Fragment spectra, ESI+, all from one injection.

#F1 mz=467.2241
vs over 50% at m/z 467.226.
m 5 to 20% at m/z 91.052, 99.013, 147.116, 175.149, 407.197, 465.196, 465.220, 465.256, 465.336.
Ion formula probably C22H36NaO9+. A better scan would help confirm this. RT 3.3 min.

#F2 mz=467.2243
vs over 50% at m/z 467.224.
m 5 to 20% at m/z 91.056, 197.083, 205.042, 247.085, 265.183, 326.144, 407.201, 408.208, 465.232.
Ion formula probably C22H36NaO9+. A better scan would help confirm this. RT 3.3 min.

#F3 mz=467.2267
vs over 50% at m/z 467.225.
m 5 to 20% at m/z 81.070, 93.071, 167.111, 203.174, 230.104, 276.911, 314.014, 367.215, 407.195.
Ion formula probably C22H36NaO9+. A better scan would help confirm this. RT 3.4 min.

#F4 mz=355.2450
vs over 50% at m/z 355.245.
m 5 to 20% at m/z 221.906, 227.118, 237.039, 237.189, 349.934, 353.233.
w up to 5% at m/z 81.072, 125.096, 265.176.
Ion formula probably C18H36NaO5+. This ion alone may not settle the call. RT 3.4 min.

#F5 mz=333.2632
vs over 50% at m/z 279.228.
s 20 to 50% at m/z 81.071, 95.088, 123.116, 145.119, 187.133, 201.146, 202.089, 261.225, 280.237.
Ion formula probably C18H37O5+. Much of the strong signal is not assigned to this ion. RT 3.4 min.

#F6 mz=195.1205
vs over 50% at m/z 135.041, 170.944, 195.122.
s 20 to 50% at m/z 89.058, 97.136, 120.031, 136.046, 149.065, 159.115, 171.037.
Ion formula probably C11H16NO2+. What was isolated is the M+1 isotope of that ion. RT 3.4 min.

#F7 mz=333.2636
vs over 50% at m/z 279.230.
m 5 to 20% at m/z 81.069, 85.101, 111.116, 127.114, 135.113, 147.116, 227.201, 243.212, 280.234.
Likely formula C18H36O5 ([M+H]+, ion C18H37O5+). Confidence 0.84. RT 3.4 min.
Possible structures for C18H36O5 [M+H]+ (probability): 9,10,12-trihydroxyoctadecanoic acid, CCCCCCC(O)CC(O)C(O)CCCCCCCC(=O)O: 20%; 9,10,13-trihydroxystearic acid, CCCCCC(O)CCC(O)C(O)CCCCCCCC(=O)O: 10%; Isophloionolic acid, O=C(O)CCCCCCCC(O)C(O)CCCCCCCCO: 5%; 10,13,16-trihydroxyoctadecanoic acid, CCC(O)CCC(O)CCC(O)CCCCCCCCC(=O)O: 5%; 9,10,14-trihydroxyoctadecanoic acid, CCCCC(O)CCCC(O)C(O)CCCCCCCC(=O)O: 4%; not listed: 56%
Peak assignments: 279.230 = C18H31O2+; 243.212 = C18H27+; 227.201 = C14H27O2+; 147.116 = C11H15+; 111.116 = C8H15+; 85.101 = C6H13+; 81.069 = C6H9+

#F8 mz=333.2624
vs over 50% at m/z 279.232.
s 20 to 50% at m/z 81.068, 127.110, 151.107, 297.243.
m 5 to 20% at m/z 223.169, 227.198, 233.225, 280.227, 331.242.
Ion formula probably C18H37O5+. A better scan would help confirm this. RT 3.4 min.

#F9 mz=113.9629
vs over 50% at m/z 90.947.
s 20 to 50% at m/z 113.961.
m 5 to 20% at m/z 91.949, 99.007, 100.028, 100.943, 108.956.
Likely inorganic or metal-containing ion. Confidence 0.80. RT 3.4 min.

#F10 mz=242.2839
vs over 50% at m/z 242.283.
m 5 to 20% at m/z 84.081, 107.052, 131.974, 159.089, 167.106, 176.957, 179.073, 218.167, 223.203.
Ion formula probably C16H36N+. RT 3.5 min.

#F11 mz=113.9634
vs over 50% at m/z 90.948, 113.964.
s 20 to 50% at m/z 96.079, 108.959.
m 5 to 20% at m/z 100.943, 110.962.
Probably not a sample metabolite as such: iron adduct ion, FeC2H4NO+. A better scan would help confirm this. Confidence 0.93. RT 3.5 min.

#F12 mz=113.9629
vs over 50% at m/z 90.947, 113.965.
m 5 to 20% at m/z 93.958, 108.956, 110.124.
Likely inorganic or metal-containing ion. Confidence 0.80. RT 3.6 min.

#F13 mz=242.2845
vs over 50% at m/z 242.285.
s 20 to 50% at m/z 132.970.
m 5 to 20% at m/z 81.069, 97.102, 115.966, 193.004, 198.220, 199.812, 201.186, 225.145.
Ion formula probably C16H36N+. RT 3.6 min.

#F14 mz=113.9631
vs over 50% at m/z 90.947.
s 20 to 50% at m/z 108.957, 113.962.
Probably not a sample metabolite as such: iron adduct ion, FeC2H4NO+. A better scan would help confirm this. Confidence 0.92. RT 3.6 min.

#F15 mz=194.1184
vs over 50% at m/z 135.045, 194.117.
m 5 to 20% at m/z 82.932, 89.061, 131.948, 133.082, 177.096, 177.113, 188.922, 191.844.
Ion formula probably C11H16NO2+. RT 3.9 min.

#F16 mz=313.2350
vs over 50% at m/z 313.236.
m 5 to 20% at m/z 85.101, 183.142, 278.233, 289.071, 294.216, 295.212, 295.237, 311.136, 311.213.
No formula scored well. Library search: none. RT 4.0 min.

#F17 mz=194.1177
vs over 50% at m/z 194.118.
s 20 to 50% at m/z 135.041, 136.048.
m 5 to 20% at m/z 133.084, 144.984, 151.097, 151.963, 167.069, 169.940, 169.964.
Ion formula probably C11H16NO2+. RT 4.0 min.

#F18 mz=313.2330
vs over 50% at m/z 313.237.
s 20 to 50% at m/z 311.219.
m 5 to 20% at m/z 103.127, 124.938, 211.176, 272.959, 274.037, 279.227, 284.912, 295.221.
Precursor loses H2O to 295.221. No formula scored well. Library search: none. RT 4.1 min.

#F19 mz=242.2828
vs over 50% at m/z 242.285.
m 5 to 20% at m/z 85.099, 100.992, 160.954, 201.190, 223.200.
Ion formula probably C16H36N+. A better scan would help confirm this. RT 4.2 min.

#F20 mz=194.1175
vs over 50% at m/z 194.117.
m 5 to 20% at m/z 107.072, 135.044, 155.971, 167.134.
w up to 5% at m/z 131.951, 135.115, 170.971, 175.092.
Likely formula C11H15NO2 ([M+H]+, ion C11H16NO2+). RT 4.4 min.

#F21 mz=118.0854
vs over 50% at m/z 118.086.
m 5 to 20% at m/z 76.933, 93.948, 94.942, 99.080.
Ion formula probably C5H12NO2+. A better scan would help confirm this. RT 4.4 min.

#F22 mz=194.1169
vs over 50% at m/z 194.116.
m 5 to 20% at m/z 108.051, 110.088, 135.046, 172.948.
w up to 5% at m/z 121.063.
Composition C11H16NO2+; not identified further. A better scan would help confirm this. RT 4.5 min.

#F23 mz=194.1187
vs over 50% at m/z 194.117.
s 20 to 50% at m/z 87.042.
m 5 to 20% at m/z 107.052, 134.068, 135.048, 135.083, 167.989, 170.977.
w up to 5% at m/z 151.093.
Ion formula probably C11H16NO2+. A better scan would help confirm this. RT 4.5 min.

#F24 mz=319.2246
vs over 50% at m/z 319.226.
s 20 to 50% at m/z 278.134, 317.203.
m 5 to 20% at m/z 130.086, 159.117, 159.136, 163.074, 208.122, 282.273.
Composition C18H32NaO3+; not identified further. This ion alone may not settle the call. RT 4.7 min.

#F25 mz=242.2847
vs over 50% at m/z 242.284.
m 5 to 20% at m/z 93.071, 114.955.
Composition C16H36N+; not identified further. A better scan would help confirm this. RT 4.7 min.

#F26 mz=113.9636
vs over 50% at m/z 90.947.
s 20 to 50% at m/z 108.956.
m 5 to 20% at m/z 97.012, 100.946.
Likely inorganic or metal-containing ion. A better scan would help confirm this. Confidence 0.66. RT 4.8 min.

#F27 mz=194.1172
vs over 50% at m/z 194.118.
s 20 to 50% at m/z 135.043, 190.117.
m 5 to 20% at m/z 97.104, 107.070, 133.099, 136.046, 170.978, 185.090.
Ion formula probably C11H16NO2+. A better scan would help confirm this. RT 5.0 min.

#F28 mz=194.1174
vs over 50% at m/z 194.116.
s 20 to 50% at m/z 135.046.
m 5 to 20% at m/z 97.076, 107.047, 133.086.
Ion formula probably C11H16NO2+. RT 5.0 min.

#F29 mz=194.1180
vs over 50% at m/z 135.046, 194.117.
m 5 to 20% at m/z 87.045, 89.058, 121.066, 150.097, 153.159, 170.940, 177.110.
Ion formula probably C11H16NO2+. A better scan would help confirm this. RT 5.0 min.

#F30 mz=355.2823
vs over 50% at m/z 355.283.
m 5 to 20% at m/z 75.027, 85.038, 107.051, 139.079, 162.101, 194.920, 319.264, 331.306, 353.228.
Ion formula probably C21H39O4+. A better scan would help confirm this. RT 5.1 min.

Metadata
Acquired on: maXis
Run type: blank
Method: RP C18 LC-MS/MS positive, maXis qTOF
Data set: AMG 500 antibiotics 09222016
Tags: Fecal, American Gut, antibiotic
